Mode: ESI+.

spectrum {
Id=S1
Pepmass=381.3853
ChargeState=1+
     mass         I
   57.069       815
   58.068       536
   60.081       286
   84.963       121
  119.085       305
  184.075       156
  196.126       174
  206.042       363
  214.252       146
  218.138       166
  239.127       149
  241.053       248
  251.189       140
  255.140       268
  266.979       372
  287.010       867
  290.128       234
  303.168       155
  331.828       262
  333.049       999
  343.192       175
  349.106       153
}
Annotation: Tentative composition C24H49N2O+. This ion alone may not settle the call. Much of the strong signal is not assigned to this ion. RT = 16.8 min

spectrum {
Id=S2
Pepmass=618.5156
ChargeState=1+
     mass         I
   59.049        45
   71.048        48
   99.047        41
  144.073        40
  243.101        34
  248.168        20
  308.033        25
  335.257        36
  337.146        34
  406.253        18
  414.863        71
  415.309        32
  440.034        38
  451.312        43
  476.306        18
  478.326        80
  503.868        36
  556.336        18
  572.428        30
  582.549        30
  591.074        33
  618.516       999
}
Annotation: Formula: undetermined. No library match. RT = 16.9 min

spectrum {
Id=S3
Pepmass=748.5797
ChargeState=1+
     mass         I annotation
   55.051        18
   69.069        19
   86.095        24
   91.054        24
   97.065        18
  107.086        21
  117.068        24
  121.100        34
  146.982        17
  184.074       999 C5H15NO4P+
  185.079        90
  279.263        25
  313.276        22
  364.260        47
  385.275       109
  386.279        22
  510.358        28
  547.138        19
  576.507        34
  576.527        27
  607.506        16
  748.587       101 precursor
}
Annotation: Probably PC 33:0, C41H82NO8P, as [M+H]+. (p = 0.89). RT = 16.9 min

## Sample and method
Mass spectrometer: 6545 Q-TOF LC/MS
Run type: blank
Study: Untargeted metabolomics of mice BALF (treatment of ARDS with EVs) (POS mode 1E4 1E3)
